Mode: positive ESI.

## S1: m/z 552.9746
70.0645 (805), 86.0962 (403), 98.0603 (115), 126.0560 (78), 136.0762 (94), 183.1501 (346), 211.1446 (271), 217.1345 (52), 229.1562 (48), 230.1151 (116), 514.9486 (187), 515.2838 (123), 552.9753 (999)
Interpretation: Low-mass fragments fit 136.0762 C8H10NO+, 126.0560 C6H8NO2+, 86.0962 C5H12N+, 70.0645 C4H8N+. Commonly read as 86.0962 (leucine or isoleucine immonium), 70.0645 (proline immonium), though other structures fit. Eluted at 7.9 min.

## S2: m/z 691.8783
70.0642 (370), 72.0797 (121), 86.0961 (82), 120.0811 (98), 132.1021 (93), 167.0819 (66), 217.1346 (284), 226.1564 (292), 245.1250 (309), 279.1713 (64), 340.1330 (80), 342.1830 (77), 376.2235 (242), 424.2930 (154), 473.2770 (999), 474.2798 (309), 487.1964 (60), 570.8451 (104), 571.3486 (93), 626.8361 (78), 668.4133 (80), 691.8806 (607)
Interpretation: Low-mass fragments fit 86.0961 C5H12N+. Eluted at 8.2 min.

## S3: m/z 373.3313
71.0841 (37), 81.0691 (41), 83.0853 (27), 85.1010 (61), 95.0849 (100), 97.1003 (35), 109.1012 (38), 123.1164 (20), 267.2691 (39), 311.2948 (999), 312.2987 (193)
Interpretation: [M+H]+ of C22H44O4; probably 2-(2-hydroxyethoxy)ethyl octadecanoate, CCCCCCCCCCCCCCCCCC(=O)OCCOCCO or a near isomer. Class: Fatty Acyls. Estimated probability 0.77. Eluted at 17.5 min.
Peak assignments: 311.2948: C20H39O2+ | 95.0849: C7H11+ | 85.1010: C6H13+ | 81.0691: C6H9+
Possible structures for C22H44O4 [M+H]+ (probability): 0.77 2-(2-hydroxyethoxy)ethyl octadecanoate, CCCCCCCCCCCCCCCCCC(=O)OCCOCCO | 0.03 2-(2-hydroxyethoxy)ethyl 16-methylheptadecanoate, CC(C)CCCCCCCCCCCCCCC(=O)OCCOCCO | 0.20 something else

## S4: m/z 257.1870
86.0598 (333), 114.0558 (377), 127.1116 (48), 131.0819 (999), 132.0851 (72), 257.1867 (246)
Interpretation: Ion C13H25N2O3+, likely [M+H]+ of C13H24N2O3; structure open. Estimated probability 0.80. Eluted at 5.8 min.
Peak assignments: 257.1867: C13H25N2O3+ (precursor) | 131.0819: C5H11N2O2+ | 127.1116: C8H15O+ | 114.0558: C5H8NO2+ | 86.0598: C4H8NO+

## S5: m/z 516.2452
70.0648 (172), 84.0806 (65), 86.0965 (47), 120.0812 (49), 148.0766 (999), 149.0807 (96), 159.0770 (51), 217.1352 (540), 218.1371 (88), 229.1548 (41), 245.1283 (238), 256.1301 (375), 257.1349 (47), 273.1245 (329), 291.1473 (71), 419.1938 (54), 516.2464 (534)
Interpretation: Best ion formula, uncertain: C25H34N5O7+. Estimated probability 0.51. Eluted at 1.5 min.
Peak assignments: 516.2464: C25H34N5O7+ (precursor) | 419.1938: C20H27N4O6+ | 273.1245: C15H17N2O3+ | 256.1301: C11H18N3O4+ | 245.1283: C14H17N2O2+ | 229.1548: C11H21N2O3+ | 217.1352: C13H17N2O+ | 159.0770: C6H11N2O3+ | 148.0766: C9H10NO+ | 86.0965: C5H12N+ | 84.0806: C5H10N+ | 70.0648: C4H8N+

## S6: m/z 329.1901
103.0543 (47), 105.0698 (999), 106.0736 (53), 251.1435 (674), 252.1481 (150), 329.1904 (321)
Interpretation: Mass differences fit C6H6 to 251.1435. Ranked ion formulas (unconfirmed): C24H25O+ (score 0.68, explains 77%); C16H29N2O3S+ (score 0.32, explains 100%). If C24H25O+: assigned ions: 251.1435 C18H19O+, 105.0698 C8H9+, 103.0543 C8H7+. Eluted at 15.3 min.

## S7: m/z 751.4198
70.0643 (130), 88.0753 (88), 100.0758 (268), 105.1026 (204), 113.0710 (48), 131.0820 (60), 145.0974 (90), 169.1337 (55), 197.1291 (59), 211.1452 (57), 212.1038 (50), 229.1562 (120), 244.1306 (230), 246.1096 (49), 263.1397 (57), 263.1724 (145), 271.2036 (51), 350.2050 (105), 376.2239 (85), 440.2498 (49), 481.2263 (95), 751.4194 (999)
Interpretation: Low-mass fragments fit 145.0974 C6H13N2O2+, 131.0820 C5H11N2O2+, 113.0710 C5H9N2O+, 105.1026 C4H13N2O+, 88.0753 C4H10NO+. Eluted at 4.7 min.

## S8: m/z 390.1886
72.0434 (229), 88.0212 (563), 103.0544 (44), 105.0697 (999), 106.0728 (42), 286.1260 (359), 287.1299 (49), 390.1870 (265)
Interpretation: Low-mass fragments fit 105.0697 C8H9+. Ranked ion formulas (unconfirmed): C25H28NOS+ (score 0.34, explains 80%). Eluted at 14.4 min.

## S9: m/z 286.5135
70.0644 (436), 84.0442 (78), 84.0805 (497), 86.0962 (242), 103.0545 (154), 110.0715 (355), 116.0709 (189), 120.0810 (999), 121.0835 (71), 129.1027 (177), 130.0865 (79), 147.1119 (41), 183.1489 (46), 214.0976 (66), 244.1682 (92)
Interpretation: Low-mass fragments fit 86.0962 C5H12N+, 84.0805 C5H10N+, 84.0442 C4H6NO+, 70.0644 C4H8N+. Commonly read as 86.0962 (leucine or isoleucine immonium), 84.0805 (lysine or pipecolate immonium), 70.0644 (proline immonium), though other structures fit. Eluted at 3.5 min.

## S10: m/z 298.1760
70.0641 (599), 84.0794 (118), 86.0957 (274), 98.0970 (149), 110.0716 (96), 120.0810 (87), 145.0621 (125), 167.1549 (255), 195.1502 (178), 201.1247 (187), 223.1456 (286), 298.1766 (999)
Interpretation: Ion C14H24N3O4+, likely [M+H]+ of C14H23N3O4; structure open. Estimated probability 0.75. Eluted at 1.5 min.
Peak assignments: 298.1766: C14H24N3O4+ (precursor) | 223.1456: C12H19N2O2+ | 201.1247: C9H17N2O3+ | 195.1502: C11H19N2O+ | 167.1549: C10H19N2+ | 145.0621: C5H9N2O3+ | 110.0716: C5H8N3+ | 98.0970: C6H12N+ | 86.0957: C5H12N+

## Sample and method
Source: Burkholderia
Mass spectrometer: impact
Preparation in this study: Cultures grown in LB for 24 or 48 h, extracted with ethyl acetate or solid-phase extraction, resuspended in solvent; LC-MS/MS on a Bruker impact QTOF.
Strain: Burkholderia thailandensis E264
Time: 48 h
Extract: solid-phase extraction
Medium: LB
Title: Burkholderia trimethoprim LB
